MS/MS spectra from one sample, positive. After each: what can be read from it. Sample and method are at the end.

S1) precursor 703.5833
701.525(10)
436.306(7)
419.268(10)
395.226(9)
365.297(9)
364.291(47)
363.286(100) = C23H39O3+
345.995(9)
343.216(7)
313.271(8) = C19H37O3+
237.805(9)
217.063(8)
170.994(7)
166.924(8)
Result: Best ion formula, uncertain: C44H79O6+. (p = 0.75). Elutes at 8.3 min.

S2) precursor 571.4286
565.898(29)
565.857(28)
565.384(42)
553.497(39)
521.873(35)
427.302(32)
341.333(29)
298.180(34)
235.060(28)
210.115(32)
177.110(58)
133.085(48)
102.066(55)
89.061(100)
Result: Fragments with one fitting formula: 89.061 C4H9O2+. Elutes at 8.6 min.

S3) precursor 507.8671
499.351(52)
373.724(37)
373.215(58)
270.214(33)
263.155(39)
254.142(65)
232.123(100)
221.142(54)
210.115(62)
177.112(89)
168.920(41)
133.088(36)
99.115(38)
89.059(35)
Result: Fragments with one fitting formula: 89.059 C4H9O2+. Elutes at 8.7 min.

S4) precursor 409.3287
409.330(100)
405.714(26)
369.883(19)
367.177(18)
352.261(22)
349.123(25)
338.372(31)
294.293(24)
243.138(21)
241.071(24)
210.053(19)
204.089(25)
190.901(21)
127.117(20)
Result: The ion is C23H46NaO4+. This ion alone may not settle the call. Some main peaks are unassigned, so the spectrum may be mixed. Elutes at 8.7 min.

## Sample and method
Source given for the study: Homo sapiens
Mass spectrometer: maXis
Preparation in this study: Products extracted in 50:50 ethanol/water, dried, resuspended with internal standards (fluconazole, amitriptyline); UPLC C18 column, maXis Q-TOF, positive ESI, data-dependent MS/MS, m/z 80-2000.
Sample: material: personal beauty product; method: UPLC-Q-TOF maXis positive mode
Project: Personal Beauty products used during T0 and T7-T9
